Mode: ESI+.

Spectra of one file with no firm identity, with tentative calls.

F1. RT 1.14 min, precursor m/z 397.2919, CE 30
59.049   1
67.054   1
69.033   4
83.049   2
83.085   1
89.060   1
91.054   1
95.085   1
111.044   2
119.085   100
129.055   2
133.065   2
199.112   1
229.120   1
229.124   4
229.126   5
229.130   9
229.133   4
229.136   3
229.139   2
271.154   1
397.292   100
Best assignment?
Fragments with one fitting formula: 119.085 C9H11+.

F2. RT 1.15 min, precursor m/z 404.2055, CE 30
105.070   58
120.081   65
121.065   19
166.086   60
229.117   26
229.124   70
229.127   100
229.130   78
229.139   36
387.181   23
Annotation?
Fragments with one fitting formula: 166.086 C9H12NO2+, 121.065 C8H9O+, 120.081 C8H10N+, 105.070 C8H9+. Commonly read as 120.081 (phenylalanine immonium), though other structures fit.

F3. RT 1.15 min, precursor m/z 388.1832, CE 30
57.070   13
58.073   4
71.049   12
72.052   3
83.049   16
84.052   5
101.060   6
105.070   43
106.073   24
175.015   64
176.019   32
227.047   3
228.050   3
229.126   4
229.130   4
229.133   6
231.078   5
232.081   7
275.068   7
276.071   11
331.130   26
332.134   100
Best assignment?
Fragments with one fitting formula: 105.070 C8H9+, 101.060 C5H9O2+, 83.049 C5H7O+, 71.049 C4H7O+, 57.070 C4H9+.

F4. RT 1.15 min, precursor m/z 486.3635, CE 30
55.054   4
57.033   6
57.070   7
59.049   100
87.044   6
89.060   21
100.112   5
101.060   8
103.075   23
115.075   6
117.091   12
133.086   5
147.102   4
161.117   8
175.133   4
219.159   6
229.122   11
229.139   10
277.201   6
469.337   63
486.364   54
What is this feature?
Likely formula C23H48O9 ([M+NH4]+, ion C23H52NO9+). Confidence 0.90.
Possible structures for C23H48O9 [M+NH4]+ (probability): 0.09 CC(O)COC(C)COC(C)COC(C)COC(C)COC(C)COC(C)COCCO (in silico) | 0.03 CC(CO)OCC(C)OCC(C)OCC(C)OCC(C)OCC(C)OCC(C)OCCO (in silico) | 0.88 other
Annotated peaks: 486.364 C23H52NO9+ precursor | 469.337 C23H49O9+ (NH3 lost) | 219.159 C11H23O4+ | 175.133 C9H19O3+ | 161.117 C8H17O3+ | 147.102 C7H15O3+ | 133.086 C6H13O3+ | 117.091 C6H13O2+ | 115.075 C6H11O2+ | 103.075 C5H11O2+ | 101.060 C5H9O2+ | 89.060 C4H9O2+ | 87.044 C4H7O2+ | 59.049 C3H7O+ | 57.070 C4H9+ | 57.033 C3H5O+

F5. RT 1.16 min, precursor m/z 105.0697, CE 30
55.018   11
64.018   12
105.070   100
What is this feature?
Best ion formula, uncertain: C8H9+. Possibly formed in the source.

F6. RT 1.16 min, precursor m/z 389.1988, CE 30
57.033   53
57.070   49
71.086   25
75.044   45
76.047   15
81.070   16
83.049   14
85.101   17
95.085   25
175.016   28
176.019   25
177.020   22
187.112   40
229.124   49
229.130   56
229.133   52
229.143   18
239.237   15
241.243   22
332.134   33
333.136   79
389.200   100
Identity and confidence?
Losses from the precursor: C4H8 to 333.136. Fragments with one fitting formula: 95.085 C7H11+, 85.101 C6H13+, 83.049 C5H7O+, 81.070 C6H9+, 75.044 C3H7O2+, 71.086 C5H11+, 57.070 C4H9+, 57.033 C3H5O+.

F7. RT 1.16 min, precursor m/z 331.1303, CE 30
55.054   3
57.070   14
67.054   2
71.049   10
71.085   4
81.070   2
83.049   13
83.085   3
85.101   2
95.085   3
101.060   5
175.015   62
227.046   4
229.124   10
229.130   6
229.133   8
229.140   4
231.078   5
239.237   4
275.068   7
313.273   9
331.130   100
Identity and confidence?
Losses from the precursor: C4H8 to 275.068. Fragments with one fitting formula: 101.060 C5H9O2+, 95.085 C7H11+, 83.049 C5H7O+, 71.085 C5H11+, 71.049 C4H7O+, 57.070 C4H9+, 55.054 C4H7+. Ranked ion formulas (unconfirmed): C15H24O6P+, score 0.31.

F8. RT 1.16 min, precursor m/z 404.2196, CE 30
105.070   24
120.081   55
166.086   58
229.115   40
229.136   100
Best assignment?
Fragments with one fitting formula: 166.086 C9H12NO2+, 120.081 C8H10N+, 105.070 C8H9+. Commonly read as 120.081 (phenylalanine immonium), though other structures fit.

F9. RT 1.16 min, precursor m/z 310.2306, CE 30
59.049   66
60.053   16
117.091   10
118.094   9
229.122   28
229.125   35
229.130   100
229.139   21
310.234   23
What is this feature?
The ion is C15H33O6+. What was isolated is the M+1 isotope of that ion.

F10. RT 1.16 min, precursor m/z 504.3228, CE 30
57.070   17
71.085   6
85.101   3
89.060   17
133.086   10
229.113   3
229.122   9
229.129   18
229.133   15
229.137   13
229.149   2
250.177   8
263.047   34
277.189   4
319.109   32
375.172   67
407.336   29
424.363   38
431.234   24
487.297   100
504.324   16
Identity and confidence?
[M+NH4]+ of C29H43O4P; best candidate, uncertain: CC(C)(C)c1cc2c(c(C(C)(C)C)c1)OP(=O)(O)Oc1c(cc(C(C)(C)C)cc1C(C)(C)C)C2. This scan alone may not settle the call. Confidence 0.57.
Possible structures for C29H43O4P [M+NH4]+ (probability): 0.57 CC(C)(C)c1cc2c(c(C(C)(C)C)c1)OP(=O)(O)Oc1c(cc(C(C)(C)C)cc1C(C)(C)C)C2 | 0.43 other
Annotated peaks: 504.324 C29H47NO4P+ precursor | 487.297 C29H44O4P+ (NH3 lost) | 431.234 C25H36O4P+ (C4H11N lost) | 375.172 C21H28O4P+ | 319.109 C17H20O4P+ | 263.047 C13H12O4P+ | 71.085 C5H11+ | 57.070 C4H9+

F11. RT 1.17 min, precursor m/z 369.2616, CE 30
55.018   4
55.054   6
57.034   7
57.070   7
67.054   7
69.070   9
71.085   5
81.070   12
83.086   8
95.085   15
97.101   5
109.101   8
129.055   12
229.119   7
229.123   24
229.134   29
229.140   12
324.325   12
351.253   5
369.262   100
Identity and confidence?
Fragments with one fitting formula: 129.055 C6H9O3+, 109.101 C8H13+, 97.101 C7H13+, 95.085 C7H11+, 83.086 C6H11+, 81.070 C6H9+, 71.085 C5H11+, 69.070 C5H9+, 67.054 C5H7+, 57.070 C4H9+, 57.034 C3H5O+, 55.054 C4H7+, 55.018 C3H3O+.

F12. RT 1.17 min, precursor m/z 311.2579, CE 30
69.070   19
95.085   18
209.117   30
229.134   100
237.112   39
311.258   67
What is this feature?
The ion is C19H35O3+. This ion alone may not settle the call.

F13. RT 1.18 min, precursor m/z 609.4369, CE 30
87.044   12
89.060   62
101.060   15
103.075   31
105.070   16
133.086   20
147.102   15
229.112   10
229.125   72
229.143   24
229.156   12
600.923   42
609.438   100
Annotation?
Fragments with one fitting formula: 147.102 C7H15O3+, 133.086 C6H13O3+, 105.070 C8H9+, 103.075 C5H11O2+, 101.060 C5H9O2+, 89.060 C4H9O2+, 87.044 C4H7O2+. Commonly read as 133.086 (polyethylene glycol unit), 89.060 (polyethylene glycol unit), though other structures fit.

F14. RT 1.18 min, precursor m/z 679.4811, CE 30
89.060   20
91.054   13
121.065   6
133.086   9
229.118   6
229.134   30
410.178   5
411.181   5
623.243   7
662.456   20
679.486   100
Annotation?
Fragments with one fitting formula: 133.086 C6H13O3+, 121.065 C8H9O+, 91.054 C7H7+, 89.060 C4H9O2+. Commonly read as 133.086 (polyethylene glycol unit), 91.054 (benzyl or tropylium), 89.060 (polyethylene glycol unit), though other structures fit.

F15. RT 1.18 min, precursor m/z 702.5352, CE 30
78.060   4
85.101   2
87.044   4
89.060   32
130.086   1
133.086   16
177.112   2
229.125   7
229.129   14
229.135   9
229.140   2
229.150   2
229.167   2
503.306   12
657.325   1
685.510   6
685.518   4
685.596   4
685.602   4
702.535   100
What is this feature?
Tentatively CCCCCCCCCCCCCOCCOCCOCCOCCOCCOCCOCCOCCOCCOCCOCCO or a related isomer (C35H72O12, [M+NH4]+). Confidence 0.50.
Possible structures for C35H72O12 [M+NH4]+ (probability): 0.16 CCCCCCCCCCCCCOCCOCCOCCOCCOCCOCCOCCOCCOCCOCCOCCO | 0.84 other
Annotated peaks: 702.535 C35H76NO12+ precursor | 685.510 C35H73O12+ (NH3 lost) | 503.306 C22H47O12+ | 177.112 C8H17O4+ | 133.086 C6H13O3+ | 89.060 C4H9O2+ | 87.044 C4H7O2+ | 85.101 C6H13+

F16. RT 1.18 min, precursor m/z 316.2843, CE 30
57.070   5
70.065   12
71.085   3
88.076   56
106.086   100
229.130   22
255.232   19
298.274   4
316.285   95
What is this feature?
Likely N,N-bis(2-hydroxyethyl)tetradecanamide, CCCCCCCCCCCCCC(=O)N(CCO)CCO or a close isomer (C18H37NO3, [M+H]+). Confidence 0.73.
Possible structures for C18H37NO3 [M+H]+ (probability): 0.73 N,N-bis(2-hydroxyethyl)tetradecanamide, CCCCCCCCCCCCCC(=O)N(CCO)CCO | 0.27 other
Annotated peaks: 316.285 C18H38NO3+ precursor | 255.232 C16H31O2+ (C2H7NO lost) | 106.086 C4H12NO2+ | 88.076 C4H10NO+ | 70.065 C4H8N+ | 57.070 C4H9+

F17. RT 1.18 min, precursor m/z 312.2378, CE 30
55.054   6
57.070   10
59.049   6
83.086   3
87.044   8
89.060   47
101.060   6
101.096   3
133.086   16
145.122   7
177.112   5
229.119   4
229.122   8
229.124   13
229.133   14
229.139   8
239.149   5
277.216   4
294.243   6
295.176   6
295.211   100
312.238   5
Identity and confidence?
Likely formula C14H30O6 ([M+NH4]+, ion C14H34NO6+). Confidence 0.86.
Possible structures for C14H30O6 [M+NH4]+ (probability): 0.46 2-[2-[2-[2-(2-butoxyethoxy)ethoxy]ethoxy]ethoxy]ethanol, CCCCOCCOCCOCCOCCOCCO | 0.54 other
Annotated peaks: 312.238 C14H34NO6+ precursor | 295.211 C14H31O6+ (NH3 lost) | 239.149 C10H23O6+ (C4H11N lost) | 145.122 C8H17O2+ | 133.086 C6H13O3+ | 101.060 C5H9O2+ | 89.060 C4H9O2+ | 87.044 C4H7O2+ | 59.049 C3H7O+ | 57.070 C4H9+ | 55.054 C4H7+

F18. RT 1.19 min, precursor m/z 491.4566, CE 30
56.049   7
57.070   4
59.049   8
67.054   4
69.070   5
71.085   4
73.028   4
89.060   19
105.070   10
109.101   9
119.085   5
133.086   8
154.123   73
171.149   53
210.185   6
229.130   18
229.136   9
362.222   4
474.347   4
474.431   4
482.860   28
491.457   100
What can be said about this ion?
Fragments with one fitting formula: 171.149 C9H19N2O+, 154.123 C9H16NO+, 133.086 C6H13O3+, 119.085 C9H11+, 109.101 C8H13+, 105.070 C8H9+, 89.060 C4H9O2+, 73.028 C3H5O2+, 71.085 C5H11+, 69.070 C5H9+, 67.054 C5H7+, 59.049 C3H7O+, 57.070 C4H9+, 56.049 C3H6N+. Commonly read as 89.060 (polyethylene glycol unit), though other structures fit.

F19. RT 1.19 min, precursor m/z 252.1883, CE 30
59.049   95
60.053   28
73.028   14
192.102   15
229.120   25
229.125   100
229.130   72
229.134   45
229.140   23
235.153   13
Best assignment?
No confident match or formula.

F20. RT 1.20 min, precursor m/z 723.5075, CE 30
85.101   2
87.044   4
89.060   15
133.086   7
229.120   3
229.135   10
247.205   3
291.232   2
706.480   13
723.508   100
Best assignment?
Losses from the precursor: NH3 to 706.480. Fragments with one fitting formula: 133.086 C6H13O3+, 89.060 C4H9O2+, 87.044 C4H7O2+, 85.101 C6H13+. Commonly read as 133.086 (polyethylene glycol unit), 89.060 (polyethylene glycol unit), though other structures fit.

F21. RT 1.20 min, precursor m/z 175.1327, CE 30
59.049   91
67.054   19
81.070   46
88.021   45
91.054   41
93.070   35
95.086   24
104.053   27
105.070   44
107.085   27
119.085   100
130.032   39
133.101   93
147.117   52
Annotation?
Likely formula C9H18O3 ([M+H]+, ion C9H19O3+).

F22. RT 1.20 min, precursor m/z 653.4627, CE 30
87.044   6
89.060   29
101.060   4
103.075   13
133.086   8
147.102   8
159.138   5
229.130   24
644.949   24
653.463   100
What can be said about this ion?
Fragments with one fitting formula: 159.138 C9H19O2+, 147.102 C7H15O3+, 133.086 C6H13O3+, 103.075 C5H11O2+, 101.060 C5H9O2+, 89.060 C4H9O2+, 87.044 C4H7O2+. Commonly read as 133.086 (polyethylene glycol unit), 89.060 (polyethylene glycol unit), though other structures fit.
